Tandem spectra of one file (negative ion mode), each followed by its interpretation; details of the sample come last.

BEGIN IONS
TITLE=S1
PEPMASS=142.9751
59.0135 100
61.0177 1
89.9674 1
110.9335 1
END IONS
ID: Ion formula probably C2H4ClO5-. Another ion of the same compound would help confirm this. The spectrum may be mixed. Retention time: 1374 s. Energy setting: 35.

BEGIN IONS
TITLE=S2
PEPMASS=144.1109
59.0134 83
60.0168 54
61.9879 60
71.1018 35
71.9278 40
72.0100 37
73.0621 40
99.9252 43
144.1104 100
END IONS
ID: Ion formula C8H15O2-; adduct and structure open. What was isolated is the M+1 isotope of that ion. Retention time: 1374 s. Energy setting: 35.

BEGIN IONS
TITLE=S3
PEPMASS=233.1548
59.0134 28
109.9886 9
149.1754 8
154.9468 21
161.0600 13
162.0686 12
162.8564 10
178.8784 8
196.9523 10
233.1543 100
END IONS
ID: Ion formula C15H21O2-; adduct and structure open. Retention time: 1375 s. Energy setting: 35.

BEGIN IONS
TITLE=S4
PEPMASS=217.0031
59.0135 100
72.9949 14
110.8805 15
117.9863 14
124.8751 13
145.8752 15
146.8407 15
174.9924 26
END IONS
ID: Candidate ion formulas, none certain: C4H11O6P2- (score 0.12, explains 40%). Precursor loses C2H2O to 174.9924. Retention time: 1375 s. Energy setting: 35.

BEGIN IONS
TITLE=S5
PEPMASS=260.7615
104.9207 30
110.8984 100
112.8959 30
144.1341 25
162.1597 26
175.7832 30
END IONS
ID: Likely inorganic or metal-containing ion. Retention time: 1375 s. Energy setting: 35.

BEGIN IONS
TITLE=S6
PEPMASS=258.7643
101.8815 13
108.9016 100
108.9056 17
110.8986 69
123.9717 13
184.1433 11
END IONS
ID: Likely inorganic or metal-containing ion. A better scan would help confirm this. Retention time: 1376 s. Energy setting: 35.

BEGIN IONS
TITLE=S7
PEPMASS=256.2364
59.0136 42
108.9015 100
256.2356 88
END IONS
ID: Ion formula C16H31O2-; adduct and structure open. What was isolated is the M+1 isotope of that ion. Retention time: 1376 s. Energy setting: 35.

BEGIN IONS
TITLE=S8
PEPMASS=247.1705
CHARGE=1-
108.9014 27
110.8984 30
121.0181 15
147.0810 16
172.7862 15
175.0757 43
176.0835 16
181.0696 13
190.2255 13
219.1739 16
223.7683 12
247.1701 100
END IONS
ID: Ion formula probably C16H23O2-. Retention time: 1376 s. Energy setting: 35.

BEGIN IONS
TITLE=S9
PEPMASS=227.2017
54.9373 9
59.0135 46 C2H3O2-
110.9283 7
149.1890 9
166.9828 9
227.2009 100 C14H27O2- precursor
END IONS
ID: C14H27O2-; most likely C14H28O2 as [M-H]-. No structure assigned. Retention time: 1377 s. Energy setting: 35.
Structure candidates for C14H28O2 [M-H]-, most likely first: Dodecyl acetate, CCCCCCCCCCCCOC(C)=O (25%); dodecan-6-yl acetate, CCCCCCC(CCCCC)OC(C)=O (4%); 10-methylundecyl acetate, CC(=O)OCCCCCCCCCC(C)C (4%); something else (67%)

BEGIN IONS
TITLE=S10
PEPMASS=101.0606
59.0135 100 C2H3O2- (loss of C3H6)
60.0168 14
87.8643 10
101.0600 17 C5H9O2- precursor
END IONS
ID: Ion formula probably C5H9O2-. Retention time: 1378 s. Energy setting: 35.

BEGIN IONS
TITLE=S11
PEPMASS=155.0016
59.0135 100 C2H3O2- (loss of CH4O3S)
76.9695 3
94.9801 1
END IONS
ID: Ion formula probably C3H7O5S-. This spectrum alone may not be enough to confirm it. Retention time: 1378 s. Energy setting: 35.
Structure candidates for C3H8O5S [M-H]-, most likely first: LLQ, O=S(=O)(O)CC(O)CO (45%); 2,2-dihydroxypropane-1-sulfonic acid, CC(O)(O)CS(=O)(=O)O (3%); something else (52%)

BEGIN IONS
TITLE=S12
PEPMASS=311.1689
59.0134 9 C2H3O2-
183.0116 41 C8H7O3S-
216.1440 7
264.8652 5
311.1684 100 C17H27O3S- precursor
END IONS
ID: C17H27O3S-; most likely C17H28O3S as [M-H]-. No structure assigned. A better scan would help confirm this. Retention time: 1378 s. Energy setting: 35.
Structure candidates for C17H28O3S [M-H]-, most likely first: 4-undecan-3-ylbenzenesulfonic acid, CCCCCCCCC(CC)c1ccc(S(=O)(=O)O)cc1 (12%); 4-undecan-6-ylbenzenesulfonic acid, CCCCCC(CCCCC)c1ccc(S(=O)(=O)O)cc1 (10%); C11-LAS, CCCCCCC(CCCC)c1ccc(S(=O)(=O)O)cc1 (6%); 4-undecan-2-ylbenzenesulfonic acid, CCCCCCCCCC(C)c1ccc(S(=O)(=O)O)cc1 (6%); something else (66%)

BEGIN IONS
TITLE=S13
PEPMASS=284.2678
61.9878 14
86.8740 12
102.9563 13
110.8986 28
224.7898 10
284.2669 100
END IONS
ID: Ion formula probably C18H35O2-. What was isolated is the M+1 isotope of that ion. Retention time: 1378 s. Energy setting: 35.

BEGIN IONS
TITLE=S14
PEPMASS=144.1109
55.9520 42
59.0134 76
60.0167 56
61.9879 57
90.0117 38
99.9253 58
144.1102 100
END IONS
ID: Ion formula C8H15O2-; adduct and structure open. What was isolated is the M+1 isotope of that ion. Retention time: 1379 s. Energy setting: 35.

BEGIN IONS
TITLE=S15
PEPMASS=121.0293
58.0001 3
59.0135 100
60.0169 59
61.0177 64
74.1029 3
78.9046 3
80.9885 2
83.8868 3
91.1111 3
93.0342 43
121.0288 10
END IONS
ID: C7H5O2-; most likely C7H6O2 as [M-H]-. No structure assigned. Retention time: 1380 s. Energy setting: 35.

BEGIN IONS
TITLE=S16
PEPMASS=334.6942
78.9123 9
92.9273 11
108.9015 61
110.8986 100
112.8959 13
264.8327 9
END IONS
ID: Likely inorganic or metal-containing ion. Retention time: 1380 s. Energy setting: 35.

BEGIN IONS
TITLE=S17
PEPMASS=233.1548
59.0134 22 C2H3O2-
62.0478 10
154.9468 22
161.0608 15 C10H9O2- (loss of C5H12)
233.1541 100 C15H21O2- precursor
END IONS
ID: Ion formula C15H21O2-; adduct and structure open. Retention time: 1380 s. Energy setting: 35.

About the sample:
Species: Vibrio cholerae
Acquired on: Thermo Fusion Orbitrap
Run details: strain: N16961 background; material: bacterial cells; method: hilic neg; sample source: Bacterial origin; factor: mutanat
Dataset: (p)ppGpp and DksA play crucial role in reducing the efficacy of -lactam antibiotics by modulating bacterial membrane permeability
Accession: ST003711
